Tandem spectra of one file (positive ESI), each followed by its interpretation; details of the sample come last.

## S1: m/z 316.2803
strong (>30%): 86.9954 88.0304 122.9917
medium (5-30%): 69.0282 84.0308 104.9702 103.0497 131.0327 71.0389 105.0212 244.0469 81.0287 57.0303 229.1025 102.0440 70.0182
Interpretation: The ion is C18H38NO3+. A better scan would help confirm this. Much of the strong signal is not assigned to this ion. Retention time: 2.1 min.

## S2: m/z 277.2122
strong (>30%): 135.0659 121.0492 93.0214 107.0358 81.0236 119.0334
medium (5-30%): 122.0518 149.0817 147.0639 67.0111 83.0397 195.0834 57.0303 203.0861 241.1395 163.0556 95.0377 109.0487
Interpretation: Tentative formulas, best first: C13H29N2O4+ (53% of fragment height). Retention time: 2.3 min.

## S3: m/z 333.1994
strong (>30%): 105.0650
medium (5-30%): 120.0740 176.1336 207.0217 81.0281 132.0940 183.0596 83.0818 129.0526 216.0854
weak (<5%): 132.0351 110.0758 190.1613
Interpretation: Best ion formula, uncertain: C18H30NaO4+. Another ion of the same compound would help confirm this. Much of the strong signal is not assigned to this ion. Retention time: 2.1 min.

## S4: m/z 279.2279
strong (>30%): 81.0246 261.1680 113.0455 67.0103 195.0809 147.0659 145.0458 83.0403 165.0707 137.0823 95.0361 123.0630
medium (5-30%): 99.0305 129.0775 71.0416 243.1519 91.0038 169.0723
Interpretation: Best ion formula, uncertain: C18H31O2+. A better scan would help confirm this. Much of the strong signal is not assigned to this ion. Retention time: 2.1 min.

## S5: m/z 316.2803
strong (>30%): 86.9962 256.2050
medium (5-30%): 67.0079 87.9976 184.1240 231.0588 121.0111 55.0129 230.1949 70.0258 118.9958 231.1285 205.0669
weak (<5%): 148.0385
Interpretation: The ion is C18H38NO3+. A better scan would help confirm this. Retention time: 2.1 min.

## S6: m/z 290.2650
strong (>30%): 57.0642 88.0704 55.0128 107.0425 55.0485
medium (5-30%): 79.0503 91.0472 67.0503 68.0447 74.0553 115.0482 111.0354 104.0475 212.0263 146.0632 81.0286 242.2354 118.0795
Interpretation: Best ion formula, uncertain: C16H36NO3+. A better scan would help confirm this. Much of the strong signal is not assigned to this ion. Retention time: 2.0 min.

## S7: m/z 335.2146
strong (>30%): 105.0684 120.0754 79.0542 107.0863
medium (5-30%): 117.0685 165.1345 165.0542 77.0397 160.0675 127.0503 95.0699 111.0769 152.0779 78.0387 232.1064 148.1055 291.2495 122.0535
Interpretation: Small ions: 107.0863 C8H11+, 79.0542 C6H7+. Retention time: 2.1 min.

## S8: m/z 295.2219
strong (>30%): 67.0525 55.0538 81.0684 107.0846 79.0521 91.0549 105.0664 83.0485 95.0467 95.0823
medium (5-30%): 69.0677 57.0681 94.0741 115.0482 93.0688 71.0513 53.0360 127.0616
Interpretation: Small ions: 57.0681 C4H9+, 55.0538 C4H7+. Retention time: 2.2 min.

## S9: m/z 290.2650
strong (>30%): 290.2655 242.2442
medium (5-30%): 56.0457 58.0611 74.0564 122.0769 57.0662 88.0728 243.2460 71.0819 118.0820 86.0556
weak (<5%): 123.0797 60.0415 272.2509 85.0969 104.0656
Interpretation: Best ion formula, uncertain: C16H36NO3+. A better scan would help confirm this. Much of the strong signal is not assigned to this ion. Retention time: 2.0 min.

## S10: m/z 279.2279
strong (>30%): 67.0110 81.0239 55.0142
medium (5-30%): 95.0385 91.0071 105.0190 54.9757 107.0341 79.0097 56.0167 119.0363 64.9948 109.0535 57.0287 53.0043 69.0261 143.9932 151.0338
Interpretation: Best ion formula, uncertain: C18H31O2+. A better scan would help confirm this. Much of the strong signal is not assigned to this ion. Retention time: 2.1 min.

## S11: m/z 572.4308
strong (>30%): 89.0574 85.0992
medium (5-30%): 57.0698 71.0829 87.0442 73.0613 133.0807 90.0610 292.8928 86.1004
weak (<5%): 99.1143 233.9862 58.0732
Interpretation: The ion is C28H62NO10+. A better scan would help confirm this. Much of the strong signal is not assigned to this ion. Retention time: 2.3 min.

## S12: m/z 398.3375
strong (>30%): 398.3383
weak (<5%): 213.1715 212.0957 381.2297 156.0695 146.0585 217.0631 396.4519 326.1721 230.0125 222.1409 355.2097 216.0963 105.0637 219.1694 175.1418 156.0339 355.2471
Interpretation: The ion is C27H44NO+. A better scan would help confirm this. Retention time: 2.1 min.

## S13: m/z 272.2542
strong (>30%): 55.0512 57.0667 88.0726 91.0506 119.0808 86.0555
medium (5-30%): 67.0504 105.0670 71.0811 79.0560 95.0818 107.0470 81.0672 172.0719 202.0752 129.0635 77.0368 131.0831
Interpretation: No annotation. Retention time: 2.0 min.

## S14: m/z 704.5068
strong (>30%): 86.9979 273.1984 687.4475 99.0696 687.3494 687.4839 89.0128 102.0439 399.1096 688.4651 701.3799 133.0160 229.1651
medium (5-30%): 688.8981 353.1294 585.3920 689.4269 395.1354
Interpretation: Best ion formula, uncertain: C34H74NO13+. A better scan would help confirm this. Retention time: 2.3 min.

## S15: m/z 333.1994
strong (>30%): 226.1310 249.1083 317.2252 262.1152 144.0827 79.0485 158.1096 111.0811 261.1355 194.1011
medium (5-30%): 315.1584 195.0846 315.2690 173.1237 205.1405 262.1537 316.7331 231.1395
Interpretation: Best ion formula, uncertain: C18H30NaO4+. Another ion of the same compound would help confirm this. Retention time: 2.1 min.

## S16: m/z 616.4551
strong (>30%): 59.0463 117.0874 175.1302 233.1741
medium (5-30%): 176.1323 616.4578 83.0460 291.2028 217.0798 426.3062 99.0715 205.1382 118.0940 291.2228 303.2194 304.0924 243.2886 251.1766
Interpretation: Best ion formula, uncertain: C30H66NO11+. A better scan would help confirm this. Much of the strong signal is not assigned to this ion. Retention time: 2.1 min.

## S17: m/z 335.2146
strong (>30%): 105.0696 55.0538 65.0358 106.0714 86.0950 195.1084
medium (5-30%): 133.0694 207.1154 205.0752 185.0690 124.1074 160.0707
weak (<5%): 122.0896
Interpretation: Small ions: 86.0950 C5H12N+, 55.0538 C4H7+. Often a marker: 86.0950 (leucine or isoleucine immonium); isomers are possible. Retention time: 2.2 min.

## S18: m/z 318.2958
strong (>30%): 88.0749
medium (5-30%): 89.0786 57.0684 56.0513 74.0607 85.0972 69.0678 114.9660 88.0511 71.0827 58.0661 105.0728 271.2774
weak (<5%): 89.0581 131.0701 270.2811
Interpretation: Best ion formula, uncertain: C18H40NO3+. A better scan would help confirm this. Retention time: 2.3 min.
Annotated peaks: 131.0701 C6H11O3+; 88.0749 C4H10NO+; 74.0607 C3H8NO+; 58.0661 C3H8N+; 57.0684 C4H9+

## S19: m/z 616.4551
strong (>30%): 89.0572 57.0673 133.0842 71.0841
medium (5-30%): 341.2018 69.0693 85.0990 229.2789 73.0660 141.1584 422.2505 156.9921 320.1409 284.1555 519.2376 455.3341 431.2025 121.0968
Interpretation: Best ion formula, uncertain: C30H66NO11+. A better scan would help confirm this. Much of the strong signal is not assigned to this ion. Retention time: 2.3 min.

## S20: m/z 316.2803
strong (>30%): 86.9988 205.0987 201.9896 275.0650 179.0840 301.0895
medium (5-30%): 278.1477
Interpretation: The ion is C18H38NO3+. A better scan would help confirm this. Retention time: 2.1 min.

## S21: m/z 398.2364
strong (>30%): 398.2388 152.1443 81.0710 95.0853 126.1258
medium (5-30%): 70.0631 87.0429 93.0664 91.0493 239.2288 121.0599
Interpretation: [M+Na]+ of C21H33N3O3; best candidate, uncertain: CC(C)(C)C(=O)Nc1cc(NC(=O)C(C)(C)C)cc(NC(=O)C(C)(C)C)c1. Another ion of the same compound would help confirm this. Retention time: 2.1 min.
Annotated peaks: 398.2388 C21H33N3NaO3+ (precursor); 152.1443 C10H18N+; 126.1258 C8H16N+; 121.0599 C3H9N2O3+; 95.0853 C7H11+; 91.0493 C2H7N2O2+; 87.0429 C4H7O2+; 81.0710 C6H9+

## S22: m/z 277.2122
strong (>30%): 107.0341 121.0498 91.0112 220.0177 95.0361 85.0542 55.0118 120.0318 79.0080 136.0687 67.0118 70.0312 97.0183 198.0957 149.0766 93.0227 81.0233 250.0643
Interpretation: Best ion formula, uncertain: C18H29O2+. A better scan would help confirm this. Much of the strong signal is not assigned to this ion. Retention time: 2.3 min.

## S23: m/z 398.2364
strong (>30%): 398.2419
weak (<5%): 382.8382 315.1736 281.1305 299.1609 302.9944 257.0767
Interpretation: Best ion formula, uncertain: C21H33N3NaO3+. Another ion of the same compound would help confirm this. Retention time: 2.1 min.

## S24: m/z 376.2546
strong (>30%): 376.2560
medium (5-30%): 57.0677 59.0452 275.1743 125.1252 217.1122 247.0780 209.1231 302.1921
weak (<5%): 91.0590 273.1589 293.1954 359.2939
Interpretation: Best ion formula, uncertain: C21H34N3O3+. A better scan would help confirm this. Retention time: 2.1 min.

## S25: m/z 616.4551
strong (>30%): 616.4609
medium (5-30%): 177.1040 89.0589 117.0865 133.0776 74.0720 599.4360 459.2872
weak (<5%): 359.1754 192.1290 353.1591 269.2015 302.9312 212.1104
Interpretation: The ion is C30H66NO11+. A better scan would help confirm this. Retention time: 2.3 min.

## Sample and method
Organism or sample type: Antarctic bacteria
MS platform: Agilent QTOF
Title: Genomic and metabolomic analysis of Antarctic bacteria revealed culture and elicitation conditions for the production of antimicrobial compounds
